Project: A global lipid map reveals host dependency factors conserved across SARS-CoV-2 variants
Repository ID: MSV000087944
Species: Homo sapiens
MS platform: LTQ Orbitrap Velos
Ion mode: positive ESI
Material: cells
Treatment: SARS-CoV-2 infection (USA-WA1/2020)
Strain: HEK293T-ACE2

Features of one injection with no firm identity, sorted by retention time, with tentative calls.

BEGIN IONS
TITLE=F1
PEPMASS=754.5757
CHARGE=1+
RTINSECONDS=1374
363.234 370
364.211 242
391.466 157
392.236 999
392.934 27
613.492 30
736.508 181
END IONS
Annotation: Ion formula C43H81NO7P+; adduct and structure open. Likely class: Glycerophospholipids. This scan alone may not settle the call. (p = 0.98).
Peak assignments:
  363.234 C25H31O2+
  392.236 C22H35NO3P+

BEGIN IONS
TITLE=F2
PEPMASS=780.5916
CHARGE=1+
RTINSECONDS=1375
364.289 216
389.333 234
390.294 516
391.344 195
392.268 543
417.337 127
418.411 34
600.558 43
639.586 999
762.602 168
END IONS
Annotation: Best ion formula, uncertain: C45H83NO7P+. Likely class: Glycerophospholipids. (p = 0.71).
Peak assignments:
  417.337 C27H45O3+
  639.586 C40H80O3P+ (C5H3NO4 lost)

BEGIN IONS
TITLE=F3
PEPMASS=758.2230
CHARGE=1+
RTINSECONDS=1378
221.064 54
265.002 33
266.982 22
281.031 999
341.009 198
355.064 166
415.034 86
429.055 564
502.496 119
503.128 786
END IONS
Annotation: Likely siloxane background ion. This scan alone may not settle the call. (p = 0.93)

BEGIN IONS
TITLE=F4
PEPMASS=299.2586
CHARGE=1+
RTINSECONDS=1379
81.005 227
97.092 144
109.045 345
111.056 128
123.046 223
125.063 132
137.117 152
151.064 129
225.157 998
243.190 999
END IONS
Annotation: Ion formula C18H35O3+; adduct and structure open. This scan alone may not settle the call. Some main peaks are unassigned, so the spectrum may be mixed.

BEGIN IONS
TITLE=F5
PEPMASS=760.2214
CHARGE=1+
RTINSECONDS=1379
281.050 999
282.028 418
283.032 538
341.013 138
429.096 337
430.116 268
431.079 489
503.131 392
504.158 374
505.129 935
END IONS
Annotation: Likely siloxane background ion. This scan alone may not settle the call. (p = 0.93)

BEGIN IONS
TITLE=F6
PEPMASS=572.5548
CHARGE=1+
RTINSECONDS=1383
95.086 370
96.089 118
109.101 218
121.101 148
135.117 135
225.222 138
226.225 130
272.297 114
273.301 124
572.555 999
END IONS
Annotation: Small ions: 135.117 C10H15+, 121.101 C9H13+, 109.101 C8H13+, 95.086 C7H11+.

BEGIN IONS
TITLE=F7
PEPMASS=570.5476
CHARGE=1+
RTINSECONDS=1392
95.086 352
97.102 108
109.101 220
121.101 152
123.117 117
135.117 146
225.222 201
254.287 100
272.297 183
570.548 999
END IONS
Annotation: Formula candidates: C35H72NO4+, score 0.48. Small ions: 135.117 C10H15+, 123.117 C9H15+, 121.101 C9H13+, 109.101 C8H13+, 97.102 C7H13+, 95.086 C7H11+.

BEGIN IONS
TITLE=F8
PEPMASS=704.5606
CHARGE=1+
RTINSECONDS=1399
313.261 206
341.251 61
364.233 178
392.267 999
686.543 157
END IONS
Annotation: Ion formula C39H79NO7P+; adduct and structure open. This scan alone may not settle the call.

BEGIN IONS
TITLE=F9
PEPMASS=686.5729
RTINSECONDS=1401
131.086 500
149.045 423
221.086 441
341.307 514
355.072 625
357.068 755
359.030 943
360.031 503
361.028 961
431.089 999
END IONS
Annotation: Ion formula C43H76NO5+; adduct and structure open.

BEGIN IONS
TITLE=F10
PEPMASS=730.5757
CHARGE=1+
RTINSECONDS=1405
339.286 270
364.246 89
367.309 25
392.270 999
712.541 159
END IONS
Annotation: Best ion formula, uncertain: C41H81NO7P+. Likely class: Glycerophospholipids. (p = 0.80).
Peak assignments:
  712.541 C41H77O7P+•

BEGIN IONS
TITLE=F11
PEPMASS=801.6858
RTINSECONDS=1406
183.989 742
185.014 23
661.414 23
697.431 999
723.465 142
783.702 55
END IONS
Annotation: Best ion formula, uncertain: C46H94N2O6P+. Some main peaks are unassigned, so the spectrum may be mixed.

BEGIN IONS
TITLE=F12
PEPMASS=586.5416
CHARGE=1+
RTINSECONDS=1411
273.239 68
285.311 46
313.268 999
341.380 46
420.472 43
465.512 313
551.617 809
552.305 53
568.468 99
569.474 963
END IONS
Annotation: Best ion formula, uncertain: C35H72NO5+. Some main peaks are unassigned, so the spectrum may be mixed.

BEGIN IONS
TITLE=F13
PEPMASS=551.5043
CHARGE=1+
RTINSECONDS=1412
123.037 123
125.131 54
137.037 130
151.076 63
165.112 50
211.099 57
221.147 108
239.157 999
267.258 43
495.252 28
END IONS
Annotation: Ion formula C35H67O4+; adduct and structure open. This scan alone may not settle the call. Some main peaks are unassigned, so the spectrum may be mixed.

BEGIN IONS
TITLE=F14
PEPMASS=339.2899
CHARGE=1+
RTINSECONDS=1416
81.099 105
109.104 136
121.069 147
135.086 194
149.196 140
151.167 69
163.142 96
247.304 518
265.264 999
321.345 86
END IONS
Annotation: Ion formula C21H39O3+; adduct and structure open. This scan alone may not settle the call. Some main peaks are unassigned, so the spectrum may be mixed.

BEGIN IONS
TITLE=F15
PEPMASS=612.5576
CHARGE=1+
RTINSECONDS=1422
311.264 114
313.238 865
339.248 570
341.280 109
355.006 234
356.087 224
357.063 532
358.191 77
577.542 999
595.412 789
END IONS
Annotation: Best ion formula, uncertain: C37H74NO5+. Some main peaks are unassigned, so the spectrum may be mixed.

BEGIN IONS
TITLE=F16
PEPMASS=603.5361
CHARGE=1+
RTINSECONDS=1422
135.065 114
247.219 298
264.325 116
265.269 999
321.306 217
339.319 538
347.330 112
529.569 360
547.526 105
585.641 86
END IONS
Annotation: Ion formula C39H71O4+; adduct and structure open. This scan alone may not settle the call. Some main peaks are unassigned, so the spectrum may be mixed.

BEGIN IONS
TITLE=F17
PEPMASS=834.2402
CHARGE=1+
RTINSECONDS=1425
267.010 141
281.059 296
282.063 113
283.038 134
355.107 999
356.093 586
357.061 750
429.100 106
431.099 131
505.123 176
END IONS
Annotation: Likely siloxane background ion. This scan alone may not settle the call. (p = 0.93)

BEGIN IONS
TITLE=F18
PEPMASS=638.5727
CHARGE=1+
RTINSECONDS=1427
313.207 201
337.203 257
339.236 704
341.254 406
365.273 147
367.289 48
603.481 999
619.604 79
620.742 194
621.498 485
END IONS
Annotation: Ion formula C39H76NO5+; adduct and structure open. This scan alone may not settle the call. Some main peaks are unassigned, so the spectrum may be mixed.

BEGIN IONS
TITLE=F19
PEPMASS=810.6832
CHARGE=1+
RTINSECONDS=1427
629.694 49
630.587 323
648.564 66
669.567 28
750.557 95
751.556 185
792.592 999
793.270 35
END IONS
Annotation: Best ion formula, uncertain: C48H92NO8+. Some main peaks are unassigned, so the spectrum may be mixed.

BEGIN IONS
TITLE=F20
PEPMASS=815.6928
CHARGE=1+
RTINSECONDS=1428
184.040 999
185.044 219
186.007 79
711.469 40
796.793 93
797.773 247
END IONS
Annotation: Probably SM 42:2;O2, C47H93N2O6P, as [M+H]+. The selected precursor is its M+2 isotope peak. (p = 0.72)

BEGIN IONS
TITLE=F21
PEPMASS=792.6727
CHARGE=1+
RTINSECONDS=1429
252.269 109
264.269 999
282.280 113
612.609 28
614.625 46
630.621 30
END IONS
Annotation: Probably HexCer 42:2;O2, C48H91NO8, as [M+H-H2O]+. (p = 0.82).
Peak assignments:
  252.269 C17H34N+
  264.269 C18H34N+
  282.280 C18H36NO+
  614.625 C42H80NO+ (C6H10O6 lost)

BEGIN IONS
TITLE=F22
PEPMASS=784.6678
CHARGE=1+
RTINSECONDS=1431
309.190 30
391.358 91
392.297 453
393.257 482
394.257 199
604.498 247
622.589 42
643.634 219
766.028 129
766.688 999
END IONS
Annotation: Best ion formula, uncertain: C46H90NO8+. This scan alone may not settle the call. Some main peaks are unassigned, so the spectrum may be mixed.

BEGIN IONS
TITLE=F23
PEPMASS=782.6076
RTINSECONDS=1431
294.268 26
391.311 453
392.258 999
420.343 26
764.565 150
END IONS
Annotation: Best ion formula, uncertain: C45H85NO7P+.
Peak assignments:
  392.258 C19H39NO5P+

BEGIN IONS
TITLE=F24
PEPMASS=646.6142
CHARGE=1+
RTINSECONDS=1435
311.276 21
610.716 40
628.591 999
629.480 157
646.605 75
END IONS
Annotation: Best ion formula, uncertain: C42H80NO3+. This scan alone may not settle the call. Some main peaks are unassigned, so the spectrum may be mixed.

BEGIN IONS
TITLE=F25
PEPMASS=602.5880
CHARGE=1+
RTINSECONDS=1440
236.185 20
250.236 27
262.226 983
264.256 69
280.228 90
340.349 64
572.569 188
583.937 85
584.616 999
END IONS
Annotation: Ion formula C40H76NO2+; adduct and structure open. This scan alone may not settle the call. Some main peaks are unassigned, so the spectrum may be mixed.

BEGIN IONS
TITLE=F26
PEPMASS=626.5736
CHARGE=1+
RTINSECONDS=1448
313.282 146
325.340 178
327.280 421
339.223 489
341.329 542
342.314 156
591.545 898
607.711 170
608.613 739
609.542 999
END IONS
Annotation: Best ion formula, uncertain: C38H76NO5+.

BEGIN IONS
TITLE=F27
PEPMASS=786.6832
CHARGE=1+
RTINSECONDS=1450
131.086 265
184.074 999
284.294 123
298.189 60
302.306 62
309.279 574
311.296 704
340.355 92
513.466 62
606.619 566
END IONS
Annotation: Neutral losses: C6H12O6 to 606.619. Small ions: 131.086 C10H11+.

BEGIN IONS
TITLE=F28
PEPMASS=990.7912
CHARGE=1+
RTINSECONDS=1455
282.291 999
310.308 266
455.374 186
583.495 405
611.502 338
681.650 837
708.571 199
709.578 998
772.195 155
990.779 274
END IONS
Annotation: Best ion formula, uncertain: C59H109NO8P+. (p = 0.58).
Peak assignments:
  455.374 C27H51O5+
  611.502 C33H72O7P+
  708.571 C42H79NO5P+
Ranked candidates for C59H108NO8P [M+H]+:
  CCC=CCC=CCC=CCC=CCCCCC(=O)OC(COC=CCCCCCCCCCCCCCCCC)COP(=O)(O)OCCNC(=O)CCCCCCCCCCCCCCCCC (0.04)
  CCC=CCC=CCC=CCC=CCCCCCCC(=O)OC(COC=CCCCCCCCCCCCCCC)COP(=O)(O)OCCNC(=O)CCCCCCCCCCCCCCCCC (0.04)
  CCCCC=CCCCCCCCCCCC=COCC(COP(=O)(O)OCCNC(=O)CCCCCCCCCCCCCCCCC)OC(=O)CCCCC=CCC=CCC=CCCCCC (0.03)
  CCCCCC=CCC=CCC=CCC=CCCCCCC(=O)OC(COC=CCCCCCCCCCCCC)COP(=O)(O)OCCNC(=O)CCCCCCCCCCCCCCCCC (0.03)
  other (0.86)

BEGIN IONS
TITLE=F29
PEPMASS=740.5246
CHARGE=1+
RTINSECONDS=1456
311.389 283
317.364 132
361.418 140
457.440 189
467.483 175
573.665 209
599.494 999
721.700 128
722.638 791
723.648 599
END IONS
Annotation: Best ion formula, uncertain: C41H75NO8P+.

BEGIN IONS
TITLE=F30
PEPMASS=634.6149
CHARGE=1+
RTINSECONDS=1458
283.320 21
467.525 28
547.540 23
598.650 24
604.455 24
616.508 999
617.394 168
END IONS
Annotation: Best ion formula, uncertain: C41H80NO3+. This scan alone may not settle the call. Some main peaks are unassigned, so the spectrum may be mixed.

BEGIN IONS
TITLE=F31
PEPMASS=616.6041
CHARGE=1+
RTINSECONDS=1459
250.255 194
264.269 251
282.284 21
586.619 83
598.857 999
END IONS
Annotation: Best ion formula, uncertain: C41H78NO2+. Some main peaks are unassigned, so the spectrum may be mixed.

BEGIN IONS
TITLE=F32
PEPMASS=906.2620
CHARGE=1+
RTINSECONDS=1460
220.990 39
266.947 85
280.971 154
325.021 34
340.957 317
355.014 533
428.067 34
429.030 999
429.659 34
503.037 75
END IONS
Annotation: Likely siloxane background ion. This scan alone may not settle the call. (p = 0.93)

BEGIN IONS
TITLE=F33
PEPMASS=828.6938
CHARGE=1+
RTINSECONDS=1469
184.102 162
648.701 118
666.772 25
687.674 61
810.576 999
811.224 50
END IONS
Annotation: Best ion formula, uncertain: C48H94NO9+. This scan alone may not settle the call. Some main peaks are unassigned, so the spectrum may be mixed.

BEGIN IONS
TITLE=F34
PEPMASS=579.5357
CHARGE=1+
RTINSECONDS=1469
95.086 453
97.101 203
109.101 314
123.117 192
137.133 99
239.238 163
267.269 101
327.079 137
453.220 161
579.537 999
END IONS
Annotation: Best ion formula, uncertain: C37H71O4+.
Peak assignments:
  95.086 C7H11+
  97.101 C7H13+
  109.101 C8H13+
  123.117 C9H15+
  137.133 C10H17+
  239.238 C16H31O+
  267.269 C18H35O+
  579.537 C37H71O4+ (precursor)
